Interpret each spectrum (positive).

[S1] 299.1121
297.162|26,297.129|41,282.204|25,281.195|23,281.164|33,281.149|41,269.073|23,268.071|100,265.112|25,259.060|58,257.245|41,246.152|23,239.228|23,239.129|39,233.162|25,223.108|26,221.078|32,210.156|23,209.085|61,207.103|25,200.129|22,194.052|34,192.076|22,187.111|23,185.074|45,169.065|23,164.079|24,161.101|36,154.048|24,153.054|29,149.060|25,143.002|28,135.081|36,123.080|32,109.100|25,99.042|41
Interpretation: Tentative composition C14H19O7+. May be an in-source fragment. Some main peaks are unassigned, so the spectrum may be mixed. Elutes at 2.9 min.

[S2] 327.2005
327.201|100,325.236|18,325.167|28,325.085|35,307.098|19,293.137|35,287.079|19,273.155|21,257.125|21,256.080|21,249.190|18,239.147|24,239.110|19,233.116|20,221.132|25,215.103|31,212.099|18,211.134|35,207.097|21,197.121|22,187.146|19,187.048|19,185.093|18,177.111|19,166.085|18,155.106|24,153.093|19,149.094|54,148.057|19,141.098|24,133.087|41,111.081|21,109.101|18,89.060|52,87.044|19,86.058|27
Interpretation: Tentative composition C14H31O8+. Elutes at 2.9 min.

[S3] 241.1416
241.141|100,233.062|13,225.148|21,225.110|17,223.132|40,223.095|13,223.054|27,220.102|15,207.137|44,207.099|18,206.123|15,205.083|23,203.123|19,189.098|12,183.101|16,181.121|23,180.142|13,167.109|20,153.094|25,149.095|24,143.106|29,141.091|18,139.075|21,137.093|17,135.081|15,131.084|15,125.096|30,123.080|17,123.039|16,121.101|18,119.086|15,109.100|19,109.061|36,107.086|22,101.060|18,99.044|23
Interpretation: Tentative composition C11H22NaO4+. Elutes at 2.9 min.

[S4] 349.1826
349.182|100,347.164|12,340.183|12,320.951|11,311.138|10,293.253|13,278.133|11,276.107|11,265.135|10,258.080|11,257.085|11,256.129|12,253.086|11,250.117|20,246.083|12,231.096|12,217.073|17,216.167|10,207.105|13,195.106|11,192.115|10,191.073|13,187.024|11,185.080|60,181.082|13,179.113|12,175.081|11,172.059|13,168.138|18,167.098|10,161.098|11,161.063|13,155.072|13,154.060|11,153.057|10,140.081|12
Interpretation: Tentative composition C14H30NaO8+. Another ion of the same compound would help confirm this. Elutes at 2.9 min.

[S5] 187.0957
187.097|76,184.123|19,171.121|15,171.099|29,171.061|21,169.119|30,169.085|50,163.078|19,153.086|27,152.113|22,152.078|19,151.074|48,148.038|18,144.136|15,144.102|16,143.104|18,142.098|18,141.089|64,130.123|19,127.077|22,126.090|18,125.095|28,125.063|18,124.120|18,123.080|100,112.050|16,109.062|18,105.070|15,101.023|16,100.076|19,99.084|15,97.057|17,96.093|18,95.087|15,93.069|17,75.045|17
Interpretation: Composition C9H15O4+; not identified further. A better scan would help confirm this. Elutes at 2.9 min.

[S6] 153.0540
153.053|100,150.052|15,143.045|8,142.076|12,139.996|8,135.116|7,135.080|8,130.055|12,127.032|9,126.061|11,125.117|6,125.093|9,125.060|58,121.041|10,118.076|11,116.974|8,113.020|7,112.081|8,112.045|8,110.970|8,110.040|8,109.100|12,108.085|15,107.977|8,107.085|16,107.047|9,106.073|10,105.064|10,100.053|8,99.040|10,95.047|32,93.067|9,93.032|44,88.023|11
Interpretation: Tentative composition C8H9O3+. Elutes at 2.9 min.

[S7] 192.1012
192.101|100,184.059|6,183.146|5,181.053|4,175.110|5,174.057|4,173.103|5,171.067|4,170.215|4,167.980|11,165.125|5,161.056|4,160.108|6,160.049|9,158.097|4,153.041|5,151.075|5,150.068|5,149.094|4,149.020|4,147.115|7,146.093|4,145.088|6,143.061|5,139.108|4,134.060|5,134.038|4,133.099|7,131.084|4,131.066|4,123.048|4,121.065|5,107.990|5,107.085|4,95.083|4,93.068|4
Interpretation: Tentative composition C11H14NO2+. A better scan would help confirm this. Elutes at 3.0 min.

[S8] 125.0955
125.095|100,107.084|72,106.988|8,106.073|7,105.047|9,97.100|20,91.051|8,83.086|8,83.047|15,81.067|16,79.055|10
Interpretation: Tentative composition C8H13O+. A better scan would help confirm this. Elutes at 3.0 min.

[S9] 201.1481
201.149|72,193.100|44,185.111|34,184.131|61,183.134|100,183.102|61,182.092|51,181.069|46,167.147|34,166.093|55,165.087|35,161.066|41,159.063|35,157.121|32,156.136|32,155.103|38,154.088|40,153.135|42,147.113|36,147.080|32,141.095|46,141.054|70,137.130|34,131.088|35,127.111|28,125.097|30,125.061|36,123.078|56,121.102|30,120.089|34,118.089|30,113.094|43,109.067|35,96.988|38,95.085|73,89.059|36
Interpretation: Tentative composition C11H21O3+. A better scan would help confirm this. Some main peaks are unassigned, so the spectrum may be mixed. Elutes at 3.0 min.

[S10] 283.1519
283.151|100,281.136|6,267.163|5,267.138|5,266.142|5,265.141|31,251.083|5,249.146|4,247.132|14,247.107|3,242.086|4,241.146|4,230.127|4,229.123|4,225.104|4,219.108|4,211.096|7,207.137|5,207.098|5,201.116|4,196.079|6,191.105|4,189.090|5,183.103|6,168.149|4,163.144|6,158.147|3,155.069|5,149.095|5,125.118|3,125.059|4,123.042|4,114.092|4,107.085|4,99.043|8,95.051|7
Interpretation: Tentative composition C13H24NaO5+. Elutes at 3.0 min.

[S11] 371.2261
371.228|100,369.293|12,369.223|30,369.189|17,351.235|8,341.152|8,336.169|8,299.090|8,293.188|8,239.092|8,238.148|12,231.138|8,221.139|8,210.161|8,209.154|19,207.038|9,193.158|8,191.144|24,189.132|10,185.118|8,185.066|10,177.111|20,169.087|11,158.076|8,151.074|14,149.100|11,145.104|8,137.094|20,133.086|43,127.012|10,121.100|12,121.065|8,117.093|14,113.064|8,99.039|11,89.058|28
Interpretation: Tentative composition C16H35O9+. A better scan would help confirm this. Elutes at 3.0 min.

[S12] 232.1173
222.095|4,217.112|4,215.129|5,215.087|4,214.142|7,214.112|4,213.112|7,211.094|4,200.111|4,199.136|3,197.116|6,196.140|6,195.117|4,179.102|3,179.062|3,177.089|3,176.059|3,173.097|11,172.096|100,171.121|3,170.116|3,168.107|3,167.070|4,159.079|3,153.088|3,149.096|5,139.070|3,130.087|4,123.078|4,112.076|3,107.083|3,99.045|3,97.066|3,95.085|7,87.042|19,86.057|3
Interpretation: Tentative composition C10H18NO5+. Elutes at 3.0 min.
Assigned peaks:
172.096 = C8H14NO3+ loss of C2H4O2
95.085 = C7H11+ loss of C3H7NO5

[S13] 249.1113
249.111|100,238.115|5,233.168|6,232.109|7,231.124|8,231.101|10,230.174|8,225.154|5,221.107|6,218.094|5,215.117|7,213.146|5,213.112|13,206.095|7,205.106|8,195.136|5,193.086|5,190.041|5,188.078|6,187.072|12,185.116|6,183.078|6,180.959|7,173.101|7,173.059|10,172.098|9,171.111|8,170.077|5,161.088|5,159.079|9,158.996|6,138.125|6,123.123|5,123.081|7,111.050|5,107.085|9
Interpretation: Tentative composition C14H17O4+. A better scan would help confirm this. Elutes at 3.0 min.

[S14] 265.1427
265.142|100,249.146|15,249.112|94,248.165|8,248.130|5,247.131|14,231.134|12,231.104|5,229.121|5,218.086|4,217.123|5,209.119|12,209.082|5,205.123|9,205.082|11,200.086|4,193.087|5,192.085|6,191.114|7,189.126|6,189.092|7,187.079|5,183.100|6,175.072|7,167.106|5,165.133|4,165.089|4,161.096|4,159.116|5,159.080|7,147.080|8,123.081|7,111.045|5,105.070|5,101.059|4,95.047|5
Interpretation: Composition C15H21O4+; not identified further. A better scan would help confirm this. Elutes at 3.0 min.
Assigned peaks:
265.142 = C15H21O4+ precursor
249.112 = C14H17O4+ loss of CH4
217.123 = C14H17O2+ loss of CH4O2
205.123 = C13H17O2+ loss of C2H4O2
193.087 = C11H13O3+ loss of C4H8O
189.092 = C12H13O2+ loss of C3H8O2
167.106 = C10H15O2+ loss of C5H6O2
161.096 = C11H13O+ loss of C4H8O3
159.116 = C12H15+ loss of C3H6O4
159.080 = C11H11O+ loss of C4H10O3
147.080 = C10H11O+ loss of C5H10O3
123.081 = C8H11O+ loss of C7H10O3
111.045 = C6H7O2+ loss of C9H14O2
105.070 = C8H9+ loss of C7H12O4
101.059 = C5H9O2+ loss of C10H12O2

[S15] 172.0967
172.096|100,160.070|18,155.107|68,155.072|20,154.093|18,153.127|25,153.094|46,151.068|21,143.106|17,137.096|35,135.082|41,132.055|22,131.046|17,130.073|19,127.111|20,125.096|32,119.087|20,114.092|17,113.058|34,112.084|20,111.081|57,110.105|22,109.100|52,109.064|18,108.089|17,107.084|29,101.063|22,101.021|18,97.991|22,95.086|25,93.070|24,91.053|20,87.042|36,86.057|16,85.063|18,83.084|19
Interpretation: C8H14NO3+; most likely C8H13NO3 as [M+H]+. No structure assigned. Some main peaks are unassigned, so the spectrum may be mixed. Elutes at 3.1 min.

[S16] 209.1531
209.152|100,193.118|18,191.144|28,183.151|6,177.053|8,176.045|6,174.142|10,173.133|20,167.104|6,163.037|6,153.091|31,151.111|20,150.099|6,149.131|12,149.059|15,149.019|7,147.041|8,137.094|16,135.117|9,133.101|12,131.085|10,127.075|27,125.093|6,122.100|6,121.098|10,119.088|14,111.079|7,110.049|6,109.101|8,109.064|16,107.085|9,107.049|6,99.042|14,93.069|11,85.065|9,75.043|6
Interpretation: C13H21O2+; most likely C13H20O2 as [M+H]+. No structure assigned. Elutes at 3.1 min.

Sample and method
Listed for the study as a whole: Homo sapiens, environmental samples
Mass spectrometer: maXis
Study design: Untargeted MS/MS of swabs from human skin (hand) and from surfaces in their homes (walls and floors of living room, bedroom, kitchen, bathroom) in Amazon cities. The design allows comparing body skin with house surfaces and surfaces between rooms and cities.
Preparation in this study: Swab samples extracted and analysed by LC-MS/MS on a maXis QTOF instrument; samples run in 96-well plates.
Run details: material: house wall surface
Title: Amazon skin and environmental samples
